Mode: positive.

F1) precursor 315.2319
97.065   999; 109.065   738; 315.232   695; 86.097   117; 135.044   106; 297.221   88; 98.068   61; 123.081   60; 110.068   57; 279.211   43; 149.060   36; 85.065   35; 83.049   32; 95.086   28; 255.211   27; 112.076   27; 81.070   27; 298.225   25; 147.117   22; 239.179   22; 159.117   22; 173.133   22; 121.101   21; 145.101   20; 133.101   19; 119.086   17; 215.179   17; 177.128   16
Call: Small ions: 123.081 C8H11O+, 109.065 C7H9O+, 97.065 C6H9O+, 86.097 C5H12N+. No confident formula. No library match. RT = 5.1 min

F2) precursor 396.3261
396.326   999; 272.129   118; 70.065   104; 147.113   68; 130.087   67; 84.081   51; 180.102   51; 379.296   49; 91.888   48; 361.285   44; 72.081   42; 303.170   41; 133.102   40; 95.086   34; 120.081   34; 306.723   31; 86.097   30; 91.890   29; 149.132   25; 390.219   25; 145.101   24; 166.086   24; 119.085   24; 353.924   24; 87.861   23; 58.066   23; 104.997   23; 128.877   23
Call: Ion formula probably C27H42NO+. Another ion of the same compound would help confirm this. RT = 3.7 min

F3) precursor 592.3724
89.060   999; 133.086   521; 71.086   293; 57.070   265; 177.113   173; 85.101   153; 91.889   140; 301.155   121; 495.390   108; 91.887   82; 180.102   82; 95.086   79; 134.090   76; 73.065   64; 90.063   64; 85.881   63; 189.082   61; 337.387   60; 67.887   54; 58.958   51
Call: Tentatively CCCCCCCCCCCCOCCOCCOCCOCCOCCOCCOCCOS(=O)(=O)O or a related isomer (C26H54O11S, [M+NH4]+). Class: Organic sulfuric acids and derivatives. RT = 6.1 min.
Fragment ions: 495.390 = C26H55O8+ loss of H3NO3S; 180.102 = C10H14NO2+; 177.113 = C8H17O4+; 133.086 = C6H13O3+; 95.086 = C7H11+; 89.060 = C4H9O2+; 85.101 = C6H13+; 73.065 = C4H9O+; 71.086 = C5H11+; 57.070 = C4H9+
Ranked candidates for C26H54O11S [M+NH4]+: 60% CCCCCCCCCCCCOCCOCCOCCOCCOCCOCCOCCOS(=O)(=O)O; 40% other

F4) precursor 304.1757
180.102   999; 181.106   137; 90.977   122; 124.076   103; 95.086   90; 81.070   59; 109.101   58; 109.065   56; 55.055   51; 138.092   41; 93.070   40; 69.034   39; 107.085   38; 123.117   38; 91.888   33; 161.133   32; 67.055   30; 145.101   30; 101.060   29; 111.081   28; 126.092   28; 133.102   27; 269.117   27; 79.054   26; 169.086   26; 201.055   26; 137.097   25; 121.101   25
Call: Ion formula probably C14H26NO6+. Another ion of the same compound would help confirm this. Much of the strong signal is not assigned to this ion. RT = 3.7 min

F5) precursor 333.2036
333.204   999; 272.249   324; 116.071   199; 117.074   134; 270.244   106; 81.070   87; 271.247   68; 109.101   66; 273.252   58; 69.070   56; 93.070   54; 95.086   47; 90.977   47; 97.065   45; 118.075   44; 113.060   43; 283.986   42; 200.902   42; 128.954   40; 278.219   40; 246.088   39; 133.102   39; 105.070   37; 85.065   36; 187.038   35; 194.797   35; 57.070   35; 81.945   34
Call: The ion is C18H30NaO4+. Another ion of the same compound would help confirm this. RT = 4.3 min

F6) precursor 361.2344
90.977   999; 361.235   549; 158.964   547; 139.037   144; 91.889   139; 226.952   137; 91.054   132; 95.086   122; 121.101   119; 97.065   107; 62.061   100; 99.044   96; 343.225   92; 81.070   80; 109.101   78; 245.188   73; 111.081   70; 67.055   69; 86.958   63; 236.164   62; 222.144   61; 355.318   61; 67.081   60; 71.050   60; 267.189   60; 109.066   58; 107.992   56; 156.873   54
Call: The ion is C20H34NaO4+. This scan alone may not settle the call. Much of the strong signal is not assigned to this ion. RT = 4.5 min

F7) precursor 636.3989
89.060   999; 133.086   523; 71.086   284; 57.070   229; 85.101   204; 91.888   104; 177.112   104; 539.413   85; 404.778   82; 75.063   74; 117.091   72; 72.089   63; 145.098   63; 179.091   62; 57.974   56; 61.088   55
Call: C28H62NO12S+; most likely C28H58O12S as [M+NH4]+. No structure assigned. Class: Organic sulfuric acids and derivatives. RT = 6.1 min.
Fragment ions: 179.091 = C7H15O5+; 177.112 = C8H17O4+; 133.086 = C6H13O3+; 117.091 = C6H13O2+; 89.060 = C4H9O2+; 85.101 = C6H13+; 71.086 = C5H11+; 57.070 = C4H9+
Ranked candidates for C28H58O12S [M+NH4]+: 50% CCCCCCCCCCCCOCCOCCOCCOCCOCCOCCOCCOCCOS(=O)(=O)O; 50% other

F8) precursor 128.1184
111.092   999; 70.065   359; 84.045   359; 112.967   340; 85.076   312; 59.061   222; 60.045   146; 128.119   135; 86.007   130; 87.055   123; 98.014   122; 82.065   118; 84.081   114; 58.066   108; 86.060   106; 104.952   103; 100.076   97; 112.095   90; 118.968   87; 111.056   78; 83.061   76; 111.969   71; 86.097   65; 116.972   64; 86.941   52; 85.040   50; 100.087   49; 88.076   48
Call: C6H14N3+; most likely C6H13N3 as [M+H]+. No structure assigned. RT = 8.3 min.
Fragment ions: 128.119 = C6H14N3+ precursor; 111.092 = C6H11N2+ loss of NH3; 100.087 = C4H10N3+ loss of C2H4; 86.097 = C5H12N+ loss of CH2N2; 85.076 = C4H9N2+ loss of C2H5N; 84.081 = C5H10N+ loss of CH4N2; 83.061 = C4H7N2+ loss of C2H7N; 82.065 = C5H8N+ loss of CH6N2; 70.065 = C4H8N+ loss of C2H6N2; 59.061 = C2H7N2+ loss of C4H7N; 58.066 = C3H8N+ loss of C3H6N2

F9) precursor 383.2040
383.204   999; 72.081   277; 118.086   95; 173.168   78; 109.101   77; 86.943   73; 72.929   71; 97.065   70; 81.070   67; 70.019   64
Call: Ion formula probably C18H32NaO7+. Another ion of the same compound would help confirm this. RT = 5.8 min

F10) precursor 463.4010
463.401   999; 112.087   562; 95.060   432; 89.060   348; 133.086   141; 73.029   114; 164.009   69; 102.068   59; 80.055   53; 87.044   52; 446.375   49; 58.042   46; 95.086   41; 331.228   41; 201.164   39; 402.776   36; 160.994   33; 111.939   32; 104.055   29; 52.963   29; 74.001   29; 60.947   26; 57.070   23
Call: Small ions: 133.086 C6H13O3+, 112.087 C5H10N3+, 95.086 C7H11+, 95.060 C5H7N2+, 89.060 C4H9O2+, 87.044 C4H7O2+, 73.029 C3H5O2+. No confident formula. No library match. RT = 3.8 min

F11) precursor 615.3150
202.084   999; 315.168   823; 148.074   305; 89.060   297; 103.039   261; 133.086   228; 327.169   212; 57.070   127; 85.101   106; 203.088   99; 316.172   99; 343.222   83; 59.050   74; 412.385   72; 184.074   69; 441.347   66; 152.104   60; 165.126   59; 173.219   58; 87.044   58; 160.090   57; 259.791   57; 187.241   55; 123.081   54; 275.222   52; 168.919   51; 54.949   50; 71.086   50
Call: Ion formula probably C33H44N4NaO6+. RT = 5.7 min.
Fragment ions: 343.222 = C17H31N2O5+; 327.169 = C17H24N2NaO3+; 315.168 = C16H24N2NaO3+; 202.084 = C10H13NNaO2+; 184.074 = C10H11NNaO+; 152.104 = C7H15NNaO+; 148.074 = C7H11NNaO+; 123.081 = C8H11O+; 103.039 = C4H7O3+; 87.044 = C4H7O2+; 85.101 = C6H13+; 71.086 = C5H11+; 59.050 = C3H7O+; 57.070 = C4H9+
Ranked candidates for C33H44N4O6 [M+Na]+: 12% CCC1=C(C)C(Cc2[nH]c(Cc3[nH]c(CC4NC(=O)C(C)C4CC)c(C)c3CCC(=O)O)c(CCC(=O)O)c2C)=NC1=O; 88% other

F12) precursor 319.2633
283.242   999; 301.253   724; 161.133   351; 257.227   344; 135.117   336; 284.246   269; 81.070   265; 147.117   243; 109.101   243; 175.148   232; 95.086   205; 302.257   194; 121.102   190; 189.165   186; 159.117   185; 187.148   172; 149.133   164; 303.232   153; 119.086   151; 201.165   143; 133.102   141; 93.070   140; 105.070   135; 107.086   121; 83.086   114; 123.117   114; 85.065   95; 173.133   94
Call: Tentatively 3alpha-hydroxy-5alpha-pregnan-20-one, CC(=O)C1CCC2C3CCC4CC(O)CCC4(C)C3CCC12C or a related isomer (C21H34O2, [M+H]+). RT = 5.3 min.
Fragment ions: 303.232 = C20H31O2+ loss of CH4; 301.253 = C21H33O+ loss of H2O; 283.242 = C21H31+ loss of 2 H2O; 257.227 = C19H29+ loss of C2H6O2; 201.165 = C15H21+; 189.165 = C14H21+; 187.148 = C14H19+; 175.148 = C13H19+; 173.133 = C13H17+; 161.133 = C12H17+; 159.117 = C12H15+; 149.133 = C11H17+; 147.117 = C11H15+; 135.117 = C10H15+; 133.102 = C10H13+; 123.117 = C9H15+; 121.102 = C9H13+; 119.086 = C9H11+; 109.101 = C8H13+; 107.086 = C8H11+; 105.070 = C8H9+; 95.086 = C7H11+; 93.070 = C7H9+; 85.065 = C5H9O+; 83.086 = C6H11+; 81.070 = C6H9+
Ranked candidates for C21H34O2 [M+H]+: 32% 3alpha-hydroxy-5alpha-pregnan-20-one, CC(=O)C1CCC2C3CCC4CC(O)CCC4(C)C3CCC12C; 6% CC(=O)C1CCC2C3CCC4CC(C)(O)CCC4C3CCC12C; 4% CC(=O)C1CCC2C3CCC4(C)CC(O)CCC4C3CCC12C; 3% CC=C1CCC2C3CCC4CC(O)CCC4(C)C3C(O)CC12C; 55% other

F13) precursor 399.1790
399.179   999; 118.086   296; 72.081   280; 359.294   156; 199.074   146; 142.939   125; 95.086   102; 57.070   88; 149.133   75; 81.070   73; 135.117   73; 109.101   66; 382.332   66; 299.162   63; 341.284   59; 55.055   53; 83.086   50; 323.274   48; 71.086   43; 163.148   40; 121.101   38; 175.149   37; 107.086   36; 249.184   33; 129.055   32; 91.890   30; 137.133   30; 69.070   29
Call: Small ions: 163.148 C12H19+, 149.133 C11H17+, 137.133 C10H17+, 135.117 C10H15+, 129.055 C6H9O3+, 121.101 C9H13+, 118.086 C5H12NO2+, 109.101 C8H13+, 107.086 C8H11+, 95.086 C7H11+, 83.086 C6H11+, 81.070 C6H9+, 72.081 C4H10N+, 71.086 C5H11+, 69.070 C5H9+, 57.070 C4H9+, 55.055 C4H7+. No confident formula. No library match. RT = 5.8 min

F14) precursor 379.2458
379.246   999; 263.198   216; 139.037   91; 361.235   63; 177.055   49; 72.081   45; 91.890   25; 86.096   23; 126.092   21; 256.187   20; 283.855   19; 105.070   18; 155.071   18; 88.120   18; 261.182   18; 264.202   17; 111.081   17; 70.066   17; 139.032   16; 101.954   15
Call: Precursor loses H2O to 361.235. Small ions: 111.081 C7H11O+, 105.070 C8H9+, 86.096 C5H12N+, 72.081 C4H10N+, 70.066 C4H8N+. No confident formula. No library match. RT = 3.6 min

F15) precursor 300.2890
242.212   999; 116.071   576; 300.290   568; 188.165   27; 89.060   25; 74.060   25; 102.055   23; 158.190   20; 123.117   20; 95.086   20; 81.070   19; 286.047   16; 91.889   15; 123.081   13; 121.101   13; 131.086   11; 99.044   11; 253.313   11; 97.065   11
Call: Small ions: 116.071 C5H10NO2+. Ranked ion formulas (unconfirmed): C18H38NO2+ (91% of fragment height). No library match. RT = 3.8 min

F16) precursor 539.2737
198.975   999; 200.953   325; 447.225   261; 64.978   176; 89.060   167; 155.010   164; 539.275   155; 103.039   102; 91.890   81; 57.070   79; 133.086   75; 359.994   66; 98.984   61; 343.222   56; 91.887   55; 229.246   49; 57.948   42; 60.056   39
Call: Small ions: 133.086 C6H13O3+, 103.039 C4H7O3+, 89.060 C4H9O2+, 57.070 C4H9+. No confident formula. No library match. RT = 6.2 min

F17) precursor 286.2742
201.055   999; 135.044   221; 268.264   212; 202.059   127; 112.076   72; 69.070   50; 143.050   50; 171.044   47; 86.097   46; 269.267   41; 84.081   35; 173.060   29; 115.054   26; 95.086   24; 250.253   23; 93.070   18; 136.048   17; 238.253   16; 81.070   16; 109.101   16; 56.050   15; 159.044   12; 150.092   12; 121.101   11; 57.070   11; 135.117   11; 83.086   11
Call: Ion formula probably C17H36NO2+. Another ion of the same compound would help confirm this. Much of the strong signal is not assigned to this ion. RT = 4.6 min
